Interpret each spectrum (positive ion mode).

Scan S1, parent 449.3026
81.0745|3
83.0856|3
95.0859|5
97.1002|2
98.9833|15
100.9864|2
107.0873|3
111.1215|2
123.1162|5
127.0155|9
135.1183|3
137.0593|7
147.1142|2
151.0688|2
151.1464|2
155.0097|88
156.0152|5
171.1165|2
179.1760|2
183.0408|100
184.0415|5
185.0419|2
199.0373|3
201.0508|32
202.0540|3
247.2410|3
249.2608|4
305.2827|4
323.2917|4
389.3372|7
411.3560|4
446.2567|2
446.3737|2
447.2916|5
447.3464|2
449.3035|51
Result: Tentative formulas, best first: C23H46O6P+ 0.14. By mass alone: 123.1162 C9H15+. RT 9.6 min.

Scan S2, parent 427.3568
95.0848|3 C7H11+
98.9839|4
119.0846|7 C9H11+
121.1015|4 C9H13+
131.0837|4
133.1023|5
135.1149|8
145.1008|3 C11H13+
147.1158|8 C11H15+
149.1320|3 C11H17+
159.1150|5
161.1319|6 C12H17+
163.1478|9 C12H19+
173.1328|4
175.1484|11
177.1616|9
178.1676|3
187.1480|10 C14H19+
189.1645|11
193.1579|13 C13H21O+
201.1626|16 C15H21+
203.1782|9 C15H23+
205.1577|4 C14H21O+
207.1718|9
213.1624|3 C16H21+
215.1778|14 C16H23+
216.1845|4
217.1917|4
229.1925|4
233.1909|8
243.2099|4 C18H27+
391.3340|7 C29H43+ (2 H2O lost)
409.3451|54 C29H45O+ (H2O lost)
410.3500|15
425.2966|7
427.3567|100 precursor
Result: C29H47O2+; most likely C29H46O2 as [M+H]+. No structure assigned. Estimated probability 0.79. RT 9.6 min.

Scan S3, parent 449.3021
81.0701|3
83.0861|2
95.0848|6 C7H11+
97.0996|3
98.9836|14 H4O4P+
107.0847|2
109.1011|5 C8H13+
111.1197|2
123.1159|7 C9H15+
127.0145|12 C2H8O4P+
135.1162|2
137.0603|4
137.1351|3
155.0103|61 C3H8O5P+
183.0403|100 C5H12O5P+
186.9449|2
199.0352|2
199.1430|2
201.0518|24 C5H14O6P+
201.1577|2
213.1672|2
219.1745|2
245.1892|2
249.2558|3
305.2832|3
323.2872|4
379.2766|2
389.3436|4
409.3468|4
411.3006|3
411.7973|2
413.2225|2
415.2129|2
430.3358|2
447.2863|4
449.3018|33 precursor
Result: Best ion formula, uncertain: C23H46O6P+. Estimated probability 0.58. RT 9.6 min.
Ranked candidates for C23H45O6P [M+H]+: CCCCCC=CCC=CCCCCCCCCOCC(O)COP(=O)(O)OCC (in silico): 0.10; CCCCCCCCC=CCCCCCCCC1OCC(COP(=O)(OC)OC)O1: 0.05; other: 0.85

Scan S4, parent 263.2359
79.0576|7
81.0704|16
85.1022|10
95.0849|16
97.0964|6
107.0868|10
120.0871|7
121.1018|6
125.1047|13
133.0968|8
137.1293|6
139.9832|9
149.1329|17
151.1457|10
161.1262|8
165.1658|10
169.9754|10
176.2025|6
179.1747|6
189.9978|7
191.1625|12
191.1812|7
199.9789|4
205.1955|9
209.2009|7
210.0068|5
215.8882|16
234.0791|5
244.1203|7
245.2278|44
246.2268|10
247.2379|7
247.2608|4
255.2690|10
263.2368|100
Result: Ion formula C18H31O+; adduct and structure open. RT 9.6 min.

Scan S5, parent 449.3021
81.0678|4
83.0850|4 C6H11+
95.0845|9 C7H11+
96.0902|2
98.9828|15 H4O4P+
109.1003|9 C8H13+
111.1157|4 C8H15+
121.0993|4
123.1156|6 C9H15+
127.0149|11 C2H8O4P+
135.1166|4 C10H15+
137.0607|3
149.1310|5 C11H17+
155.0103|46 C3H8O5P+
156.0152|3
159.1154|3
175.1508|3
177.1631|3
183.0405|100 C5H12O5P+
187.1470|3
199.0360|4 C5H12O6P+
201.0526|25
219.1764|5
227.1784|2
245.1891|3
259.1855|2
265.2512|2
305.2804|5
313.2469|4
327.2702|2
339.2908|2
409.3456|15
410.3490|5
447.2961|6
447.3510|3
449.3024|43
Result: Best ion formula, uncertain: C23H46O6P+. Estimated probability 0.58. RT 9.7 min.
Ranked candidates for C23H45O6P [M+H]+: CCCCCC=CCC=CCCCCCCCCOCC(O)COP(=O)(O)OCC (in silico): 0.10; CCCCCCCCC=CCCCCCCCC1OCC(COP(=O)(OC)OC)O1: 0.05; other: 0.85

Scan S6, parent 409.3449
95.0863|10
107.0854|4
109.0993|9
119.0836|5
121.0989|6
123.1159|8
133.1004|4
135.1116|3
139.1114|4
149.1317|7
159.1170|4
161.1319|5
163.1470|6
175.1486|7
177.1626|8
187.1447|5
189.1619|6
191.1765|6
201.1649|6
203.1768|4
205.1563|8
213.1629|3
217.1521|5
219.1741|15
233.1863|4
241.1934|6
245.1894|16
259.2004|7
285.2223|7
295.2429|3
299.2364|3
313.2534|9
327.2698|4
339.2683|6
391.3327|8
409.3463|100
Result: Best ion formula, uncertain: C29H45O+. A better scan would help confirm this. RT 9.7 min.

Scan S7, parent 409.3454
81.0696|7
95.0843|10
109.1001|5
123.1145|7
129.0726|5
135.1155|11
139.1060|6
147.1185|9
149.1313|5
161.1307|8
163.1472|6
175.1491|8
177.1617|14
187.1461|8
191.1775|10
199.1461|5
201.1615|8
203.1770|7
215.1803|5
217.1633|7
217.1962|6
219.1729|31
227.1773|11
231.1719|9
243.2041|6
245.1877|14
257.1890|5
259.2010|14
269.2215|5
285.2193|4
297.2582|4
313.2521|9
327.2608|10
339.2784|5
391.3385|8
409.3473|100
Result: By mass alone: 163.1472 C12H19+, 149.1313 C11H17+, 135.1155 C10H15+, 109.1001 C8H13+, 95.0843 C7H11+, 81.0696 C6H9+. RT 9.7 min.

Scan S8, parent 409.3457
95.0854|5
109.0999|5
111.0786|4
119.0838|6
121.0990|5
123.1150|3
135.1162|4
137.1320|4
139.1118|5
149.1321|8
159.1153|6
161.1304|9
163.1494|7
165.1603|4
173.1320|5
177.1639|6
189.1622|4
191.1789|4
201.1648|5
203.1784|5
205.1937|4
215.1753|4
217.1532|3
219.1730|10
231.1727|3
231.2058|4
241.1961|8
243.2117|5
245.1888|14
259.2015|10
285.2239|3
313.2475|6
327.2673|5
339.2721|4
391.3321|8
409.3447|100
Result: Ion formula C29H45O+; adduct and structure open. RT 9.7 min.

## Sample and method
Sample origin: Mus musculus
Mass spectrometer: maXis
Study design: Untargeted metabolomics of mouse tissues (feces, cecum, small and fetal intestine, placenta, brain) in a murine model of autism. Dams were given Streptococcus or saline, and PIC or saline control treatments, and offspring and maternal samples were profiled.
This injection: material: feces; treatment: control with PIC
Project: CalTech murine model autism study
Tags: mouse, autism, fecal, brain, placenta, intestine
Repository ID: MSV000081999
